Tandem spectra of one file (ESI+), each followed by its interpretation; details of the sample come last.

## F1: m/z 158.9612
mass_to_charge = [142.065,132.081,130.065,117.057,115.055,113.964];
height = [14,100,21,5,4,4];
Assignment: Likely iron adduct ion: FeC3H5NO3+. This scan alone may not settle the call. Retention time: 53 s.

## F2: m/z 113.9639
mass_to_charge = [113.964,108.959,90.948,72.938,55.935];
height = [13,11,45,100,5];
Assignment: Likely iron adduct ion: FeC2H4NO+. Retention time: 29 s.

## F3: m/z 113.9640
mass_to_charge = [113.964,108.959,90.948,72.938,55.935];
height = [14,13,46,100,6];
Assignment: Likely iron adduct ion: FeC2H4NO+. Retention time: 59 s.

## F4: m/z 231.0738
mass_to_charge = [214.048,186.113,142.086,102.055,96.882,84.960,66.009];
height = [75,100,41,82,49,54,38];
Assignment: The ion is C10H12N2NaO3+. This ion alone may not settle the call. Retention time: 31 s.

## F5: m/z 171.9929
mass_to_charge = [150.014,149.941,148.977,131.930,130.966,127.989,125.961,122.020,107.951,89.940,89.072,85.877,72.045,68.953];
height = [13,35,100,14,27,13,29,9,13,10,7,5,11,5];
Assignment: Reads as inorganic or metal-containing ion. Retention time: 38 s.

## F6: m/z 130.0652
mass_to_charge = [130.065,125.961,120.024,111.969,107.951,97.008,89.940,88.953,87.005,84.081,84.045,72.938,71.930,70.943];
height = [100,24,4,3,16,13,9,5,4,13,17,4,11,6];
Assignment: Ion formula probably C9H8N+. Possibly formed in the source. Retention time: 59 s.

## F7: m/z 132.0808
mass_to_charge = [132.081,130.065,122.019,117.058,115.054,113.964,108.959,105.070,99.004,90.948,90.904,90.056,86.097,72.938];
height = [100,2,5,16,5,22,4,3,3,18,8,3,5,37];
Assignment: The ion is C9H10N+. Retention time: 51 s.

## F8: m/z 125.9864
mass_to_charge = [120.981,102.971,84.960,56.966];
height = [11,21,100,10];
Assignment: Likely calcium adduct ion: CaC3H4NO2+. Retention time: 34 s.

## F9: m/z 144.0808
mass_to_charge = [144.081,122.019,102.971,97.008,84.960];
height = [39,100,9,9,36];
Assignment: The ion is C10H10N+. Possibly formed in the source. Some main peaks are unassigned, so the spectrum may be mixed. Retention time: 50 s.

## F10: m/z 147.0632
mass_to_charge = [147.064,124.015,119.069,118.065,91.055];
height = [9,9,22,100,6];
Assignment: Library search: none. Formula: undetermined. Retention time: 53 s.

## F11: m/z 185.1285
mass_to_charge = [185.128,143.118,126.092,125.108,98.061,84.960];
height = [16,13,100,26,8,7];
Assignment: Ion C9H17N2O2+, likely [M+H]+ of C9H16N2O2; structure open. Retention time: 38 s.
Peak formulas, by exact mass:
- 185.128 C9H17N2O2+ (precursor)
- 143.118 C7H15N2O+ loss of C2H2O
- 126.092 C7H12NO+ loss of C2H5NO
- 125.108 C7H13N2+ loss of C2H4O2
- 98.061 C5H8NO+ loss of C4H9NO
Possible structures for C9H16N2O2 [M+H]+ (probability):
- N-[3-(2-oxopyrrolidin-1-yl)propyl]acetamide, CC(=O)NCCCN1CCCC1=O: 0.44
- something else: 0.56

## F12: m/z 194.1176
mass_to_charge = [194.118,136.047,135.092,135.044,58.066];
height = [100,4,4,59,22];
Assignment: Tentatively (4-carboxyphenyl)methyl-trimethylazanium, C[N+](C)(C)Cc1ccc(C(=O)O)cc1 (C11H16NO2, [M]+). Retention time: 34 s.
Peak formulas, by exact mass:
- 194.118 C11H16NO2+ (precursor)
- 135.044 C8H7O2+ loss of C3H9N
- 58.066 C3H8N+
Possible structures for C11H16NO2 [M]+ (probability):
- (4-carboxyphenyl)methyl-trimethylazanium, C[N+](C)(C)Cc1ccc(C(=O)O)cc1: 0.57
- (3-carboxyphenyl)methyl-trimethylazanium, C[N+](C)(C)Cc1cccc(C(=O)O)c1: 0.06
- something else: 0.37

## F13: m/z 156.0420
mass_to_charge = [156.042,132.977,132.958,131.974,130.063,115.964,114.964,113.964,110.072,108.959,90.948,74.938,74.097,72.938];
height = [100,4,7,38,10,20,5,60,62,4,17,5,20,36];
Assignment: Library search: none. Formula: undetermined. Retention time: 34 s.

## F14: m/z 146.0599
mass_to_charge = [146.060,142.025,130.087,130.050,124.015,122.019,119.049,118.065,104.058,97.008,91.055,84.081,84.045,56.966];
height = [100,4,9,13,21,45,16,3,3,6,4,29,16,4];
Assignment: The ion is C9H8NO+. This scan alone may not settle the call. Retention time: 30 s.

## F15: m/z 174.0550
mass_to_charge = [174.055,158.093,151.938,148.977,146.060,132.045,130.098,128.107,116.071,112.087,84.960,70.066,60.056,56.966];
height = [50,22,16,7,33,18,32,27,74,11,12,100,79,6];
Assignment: Ion formula probably C10H8NO2+. Possibly formed in the source. Retention time: 32 s.

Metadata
Organism: Rattus norvegicus
Acquired on: Q Exactive
Preparation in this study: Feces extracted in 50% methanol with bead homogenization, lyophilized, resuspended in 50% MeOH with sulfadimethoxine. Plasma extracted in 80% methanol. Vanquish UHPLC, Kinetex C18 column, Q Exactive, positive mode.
Material: blood plasma
Extract: methanol-water methanol-water (4:1)
Time: time point 4
Treatment: prebiotic diet (GOS and polydextrose)
Strain: Sprague Dawley
Method: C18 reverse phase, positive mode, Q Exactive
Sleep: ad libitum
Latitude and longitude as deposited: 42.06 N, 87.67 W
Project: ONR Primary - Stool and Plasma
Tags: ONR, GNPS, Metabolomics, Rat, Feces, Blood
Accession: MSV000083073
